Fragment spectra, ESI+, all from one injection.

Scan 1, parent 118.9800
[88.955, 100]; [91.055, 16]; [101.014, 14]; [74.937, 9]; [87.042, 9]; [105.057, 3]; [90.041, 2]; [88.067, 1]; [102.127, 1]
Likely inorganic or metal-containing ion. This scan alone may not settle the call. Retention 63 s.

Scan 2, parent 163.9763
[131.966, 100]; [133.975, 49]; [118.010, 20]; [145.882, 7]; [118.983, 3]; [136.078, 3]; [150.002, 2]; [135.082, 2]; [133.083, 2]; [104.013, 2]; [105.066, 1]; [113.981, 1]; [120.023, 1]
Likely inorganic or metal-containing ion. This scan alone may not settle the call. Retention 64 s.

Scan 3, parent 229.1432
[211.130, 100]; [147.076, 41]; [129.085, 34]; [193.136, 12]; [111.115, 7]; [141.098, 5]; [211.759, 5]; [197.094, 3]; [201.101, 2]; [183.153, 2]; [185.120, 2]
Tentative composition C12H21O4+. This scan alone may not settle the call. Retention 64 s.

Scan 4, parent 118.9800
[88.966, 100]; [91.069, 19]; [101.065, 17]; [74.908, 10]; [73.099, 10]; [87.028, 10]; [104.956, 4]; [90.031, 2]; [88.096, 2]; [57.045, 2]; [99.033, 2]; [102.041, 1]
Likely inorganic or metal-containing ion. This scan alone may not settle the call. Retention 64 s.

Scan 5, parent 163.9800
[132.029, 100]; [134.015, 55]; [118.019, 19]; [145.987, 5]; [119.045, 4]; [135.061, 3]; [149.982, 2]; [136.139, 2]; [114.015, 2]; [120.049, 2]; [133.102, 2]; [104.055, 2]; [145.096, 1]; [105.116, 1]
Likely inorganic or metal-containing ion. This scan alone may not settle the call. Retention 65 s.

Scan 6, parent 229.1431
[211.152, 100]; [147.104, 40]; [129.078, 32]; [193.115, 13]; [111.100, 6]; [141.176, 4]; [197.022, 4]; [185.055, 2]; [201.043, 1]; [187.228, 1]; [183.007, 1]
Ion formula C12H21O4+; adduct and structure open. This scan alone may not settle the call. Much of the strong signal is not assigned to this ion. Retention 65 s.

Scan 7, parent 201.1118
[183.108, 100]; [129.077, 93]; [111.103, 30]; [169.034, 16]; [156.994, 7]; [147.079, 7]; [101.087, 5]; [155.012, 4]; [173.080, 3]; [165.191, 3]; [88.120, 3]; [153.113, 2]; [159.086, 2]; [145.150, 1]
Tentative composition C10H17O4+. This scan alone may not settle the call. Much of the strong signal is not assigned to this ion. Retention 65 s.

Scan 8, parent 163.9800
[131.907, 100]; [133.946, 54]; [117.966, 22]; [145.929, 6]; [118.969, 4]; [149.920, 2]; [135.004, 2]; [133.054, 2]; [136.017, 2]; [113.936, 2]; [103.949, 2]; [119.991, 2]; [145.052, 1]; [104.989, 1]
Likely inorganic or metal-containing ion. Retention 66 s.

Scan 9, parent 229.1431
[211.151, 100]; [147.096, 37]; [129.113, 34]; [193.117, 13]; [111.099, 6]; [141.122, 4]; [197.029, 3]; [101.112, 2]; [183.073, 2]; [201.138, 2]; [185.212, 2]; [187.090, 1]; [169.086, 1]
Ion formula C12H21O4+; adduct and structure open. This scan alone may not settle the call. Much of the strong signal is not assigned to this ion. Retention 66 s.

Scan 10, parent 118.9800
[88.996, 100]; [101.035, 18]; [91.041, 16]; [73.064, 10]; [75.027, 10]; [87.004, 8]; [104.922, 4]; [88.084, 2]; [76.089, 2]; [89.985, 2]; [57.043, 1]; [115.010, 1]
Likely inorganic or metal-containing ion. This scan alone may not settle the call. Retention 66 s.

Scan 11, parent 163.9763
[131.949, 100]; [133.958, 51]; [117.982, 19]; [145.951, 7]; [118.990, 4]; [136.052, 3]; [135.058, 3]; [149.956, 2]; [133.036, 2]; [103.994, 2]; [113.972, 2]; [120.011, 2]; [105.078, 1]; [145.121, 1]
Likely inorganic or metal-containing ion. Retention 67 s.

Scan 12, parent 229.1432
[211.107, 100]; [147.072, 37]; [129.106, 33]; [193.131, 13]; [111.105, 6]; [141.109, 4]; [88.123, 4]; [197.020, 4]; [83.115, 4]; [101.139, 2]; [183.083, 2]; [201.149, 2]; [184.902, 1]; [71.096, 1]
Tentative composition C12H21O4+. This scan alone may not settle the call. Much of the strong signal is not assigned to this ion. Retention 67 s.

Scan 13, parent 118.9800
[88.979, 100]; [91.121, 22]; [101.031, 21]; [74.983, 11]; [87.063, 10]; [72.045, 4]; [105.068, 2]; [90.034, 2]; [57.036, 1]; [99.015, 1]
Likely inorganic or metal-containing ion. This scan alone may not settle the call. Retention 68 s.

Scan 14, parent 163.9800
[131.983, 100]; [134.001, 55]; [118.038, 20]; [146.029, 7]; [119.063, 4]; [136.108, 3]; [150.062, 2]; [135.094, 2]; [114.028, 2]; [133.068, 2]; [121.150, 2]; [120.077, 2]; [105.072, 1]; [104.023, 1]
Likely inorganic or metal-containing ion. This scan alone may not settle the call. Retention 68 s.

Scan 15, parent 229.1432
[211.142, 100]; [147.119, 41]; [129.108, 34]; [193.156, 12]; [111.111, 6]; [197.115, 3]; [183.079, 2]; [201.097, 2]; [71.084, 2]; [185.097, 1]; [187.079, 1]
Tentative composition C12H21O4+. This scan alone may not settle the call. Much of the strong signal is not assigned to this ion. Retention 68 s.

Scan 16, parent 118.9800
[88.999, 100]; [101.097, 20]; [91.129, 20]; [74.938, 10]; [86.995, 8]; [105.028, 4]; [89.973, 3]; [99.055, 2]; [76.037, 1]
Likely inorganic or metal-containing ion. This scan alone may not settle the call. Retention 69 s.

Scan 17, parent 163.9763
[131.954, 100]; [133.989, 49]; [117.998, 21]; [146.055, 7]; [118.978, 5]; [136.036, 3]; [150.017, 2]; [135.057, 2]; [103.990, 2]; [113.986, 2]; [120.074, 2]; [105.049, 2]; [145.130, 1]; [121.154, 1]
Likely inorganic or metal-containing ion. This scan alone may not settle the call. Retention 69 s.

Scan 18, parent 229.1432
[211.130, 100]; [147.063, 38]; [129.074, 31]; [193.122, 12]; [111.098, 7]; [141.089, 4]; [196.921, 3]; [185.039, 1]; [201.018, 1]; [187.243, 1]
Ion C12H21O4+, likely [M+H]+ of C12H20O4; structure open. Retention 69 s.

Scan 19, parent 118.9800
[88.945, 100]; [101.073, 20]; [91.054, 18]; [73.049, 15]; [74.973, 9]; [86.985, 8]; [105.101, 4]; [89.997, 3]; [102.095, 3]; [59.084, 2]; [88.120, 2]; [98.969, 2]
Likely inorganic or metal-containing ion. This scan alone may not settle the call. Retention 70 s.

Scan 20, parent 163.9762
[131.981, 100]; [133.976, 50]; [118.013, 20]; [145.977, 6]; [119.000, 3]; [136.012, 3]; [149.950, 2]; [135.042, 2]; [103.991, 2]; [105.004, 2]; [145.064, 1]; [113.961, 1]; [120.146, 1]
Likely inorganic or metal-containing ion. This scan alone may not settle the call. Retention 70 s.

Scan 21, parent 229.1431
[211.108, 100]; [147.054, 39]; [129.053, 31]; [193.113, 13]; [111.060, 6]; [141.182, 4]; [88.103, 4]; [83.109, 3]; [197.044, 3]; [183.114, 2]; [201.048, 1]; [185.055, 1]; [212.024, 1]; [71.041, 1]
Ion formula C12H21O4+; adduct and structure open. This scan alone may not settle the call. Much of the strong signal is not assigned to this ion. Retention 70 s.

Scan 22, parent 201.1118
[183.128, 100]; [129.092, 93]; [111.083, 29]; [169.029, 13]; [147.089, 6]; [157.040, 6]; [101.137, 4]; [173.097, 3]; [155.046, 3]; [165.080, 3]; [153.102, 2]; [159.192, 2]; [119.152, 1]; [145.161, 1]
Tentative composition C10H17O4+. This scan alone may not settle the call. Much of the strong signal is not assigned to this ion. Retention 71 s.

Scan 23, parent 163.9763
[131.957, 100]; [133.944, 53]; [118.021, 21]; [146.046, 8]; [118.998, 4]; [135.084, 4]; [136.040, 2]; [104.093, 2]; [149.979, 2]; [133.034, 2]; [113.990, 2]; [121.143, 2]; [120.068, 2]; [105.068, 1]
Likely inorganic or metal-containing ion. This scan alone may not settle the call. Retention 71 s.

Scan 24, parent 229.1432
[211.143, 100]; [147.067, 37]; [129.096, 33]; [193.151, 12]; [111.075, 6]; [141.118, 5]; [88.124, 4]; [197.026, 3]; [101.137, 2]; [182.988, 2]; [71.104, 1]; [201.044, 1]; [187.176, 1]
Tentative composition C12H21O4+. This scan alone may not settle the call. Much of the strong signal is not assigned to this ion. Retention 72 s.

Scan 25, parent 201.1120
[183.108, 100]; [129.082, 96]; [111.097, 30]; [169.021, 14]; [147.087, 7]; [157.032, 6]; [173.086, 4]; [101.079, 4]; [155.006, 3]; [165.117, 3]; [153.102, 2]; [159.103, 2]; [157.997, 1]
Tentative composition C10H17O4+. This scan alone may not settle the call. Much of the strong signal is not assigned to this ion. Retention 72 s.

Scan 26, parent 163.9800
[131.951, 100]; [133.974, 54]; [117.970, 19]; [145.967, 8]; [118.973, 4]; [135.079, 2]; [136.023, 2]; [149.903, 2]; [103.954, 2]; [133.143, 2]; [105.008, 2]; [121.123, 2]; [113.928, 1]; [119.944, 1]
Likely inorganic or metal-containing ion. This scan alone may not settle the call. Retention 72 s.

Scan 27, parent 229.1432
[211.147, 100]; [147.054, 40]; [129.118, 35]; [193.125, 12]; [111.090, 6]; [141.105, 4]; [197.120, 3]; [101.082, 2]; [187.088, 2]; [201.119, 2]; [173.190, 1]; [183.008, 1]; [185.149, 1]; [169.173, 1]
Ion formula C12H21O4+; adduct and structure open. This scan alone may not settle the call. Much of the strong signal is not assigned to this ion. Retention 73 s.

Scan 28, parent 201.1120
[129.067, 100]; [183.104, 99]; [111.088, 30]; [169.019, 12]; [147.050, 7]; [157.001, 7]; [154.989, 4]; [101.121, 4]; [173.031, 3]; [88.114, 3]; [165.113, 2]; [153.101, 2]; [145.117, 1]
Tentative composition C10H17O4+. This scan alone may not settle the call. Much of the strong signal is not assigned to this ion. Retention 73 s.

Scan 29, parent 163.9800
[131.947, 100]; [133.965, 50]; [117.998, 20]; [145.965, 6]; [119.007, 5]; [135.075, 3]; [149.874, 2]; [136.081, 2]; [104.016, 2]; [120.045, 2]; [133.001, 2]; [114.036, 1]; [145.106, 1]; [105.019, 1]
Reads as iron adduct ion (FeC6H6NO+). This scan alone may not settle the call. Retention 74 s.

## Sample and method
Source: Homo sapiens
Mass spectrometer: LTQ Orbitrap Velos (Thermo Scientific)
Run details: material: maternal plasma
Data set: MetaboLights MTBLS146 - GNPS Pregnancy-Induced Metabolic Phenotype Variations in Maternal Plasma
